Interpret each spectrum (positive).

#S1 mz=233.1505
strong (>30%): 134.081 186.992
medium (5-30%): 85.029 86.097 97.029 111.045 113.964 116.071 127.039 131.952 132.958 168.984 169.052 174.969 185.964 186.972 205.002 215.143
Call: Ion C10H21N2O4+, likely [M+H]+ of C10H20N2O4; structure open. This scan alone may not settle the call. (p = 0.71). RT 0.5 min.
Peak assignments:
85.029 C4H5O2+
86.097 C5H12N+
97.029 C5H5O2+
116.071 C5H10NO2+
127.039 C6H7O3+
134.081 C5H12NO3+

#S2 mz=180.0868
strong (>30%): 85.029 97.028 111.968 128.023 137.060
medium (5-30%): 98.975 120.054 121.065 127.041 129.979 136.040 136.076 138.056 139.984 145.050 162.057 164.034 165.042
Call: Composition C6H14NO5+; not identified further. Much of the strong signal is not assigned to this ion. RT 0.6 min.

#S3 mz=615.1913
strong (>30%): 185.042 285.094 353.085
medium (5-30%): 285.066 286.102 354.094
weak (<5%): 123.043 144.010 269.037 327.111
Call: Ion C25H36NaO16+, likely [M+Na]+ of C25H36O16; structure open. (p = 0.86). RT 1.1 min.
Peak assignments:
185.042 C6H10NaO5+
285.094 C11H18NaO7+
353.085 C14H18NaO9+
354.094 C16H18O9+•

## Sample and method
Species: Zea mays with Bacillus subtilis
MS platform: Q-Exactive
Preparation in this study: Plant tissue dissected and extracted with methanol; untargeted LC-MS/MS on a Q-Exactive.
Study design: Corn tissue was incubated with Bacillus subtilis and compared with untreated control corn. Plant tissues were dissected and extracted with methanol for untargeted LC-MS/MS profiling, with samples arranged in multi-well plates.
Material: corn plant tissue
Treatment: Bacillus subtilis inoculation
Extract: methanol
Project: Corn-Bacillus Interaction V
